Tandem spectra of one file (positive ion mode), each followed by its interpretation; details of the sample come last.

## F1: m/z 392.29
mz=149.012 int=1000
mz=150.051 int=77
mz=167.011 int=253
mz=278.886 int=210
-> Reads as siloxane background ion. A better scan would help confirm this. Estimated probability 0.93. Retention time: 5.4 min.

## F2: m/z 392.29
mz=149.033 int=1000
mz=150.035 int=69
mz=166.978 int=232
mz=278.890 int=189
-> Reads as siloxane background ion. A better scan would help confirm this. Estimated probability 0.93. Retention time: 5.4 min.

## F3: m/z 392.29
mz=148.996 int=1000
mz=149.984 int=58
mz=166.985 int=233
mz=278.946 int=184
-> Reads as siloxane background ion. A better scan would help confirm this. Estimated probability 0.93. Retention time: 5.5 min.

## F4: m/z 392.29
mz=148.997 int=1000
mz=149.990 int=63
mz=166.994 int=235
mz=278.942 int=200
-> Reads as siloxane background ion. A better scan would help confirm this. Estimated probability 0.93. Retention time: 5.5 min.

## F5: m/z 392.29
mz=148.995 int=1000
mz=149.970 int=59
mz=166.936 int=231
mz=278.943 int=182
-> Reads as siloxane background ion. A better scan would help confirm this. Estimated probability 0.93. Retention time: 5.5 min.

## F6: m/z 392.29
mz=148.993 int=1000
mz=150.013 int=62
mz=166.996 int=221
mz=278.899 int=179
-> Reads as siloxane background ion. A better scan would help confirm this. Estimated probability 0.93. Retention time: 5.5 min.

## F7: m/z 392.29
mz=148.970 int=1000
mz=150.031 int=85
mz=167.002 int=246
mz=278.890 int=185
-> Reads as siloxane background ion. A better scan would help confirm this. Estimated probability 0.93. Retention time: 5.5 min.

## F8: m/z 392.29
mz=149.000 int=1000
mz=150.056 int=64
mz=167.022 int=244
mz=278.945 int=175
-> Reads as siloxane background ion. A better scan would help confirm this. Estimated probability 0.93. Retention time: 5.6 min.

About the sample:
Species: Thalassiosira pseudonana
MS platform: Thermo Scientific LTQ FT Ultra
Method: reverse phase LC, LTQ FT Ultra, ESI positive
Extract: 90:10 water:acetonitrile
Data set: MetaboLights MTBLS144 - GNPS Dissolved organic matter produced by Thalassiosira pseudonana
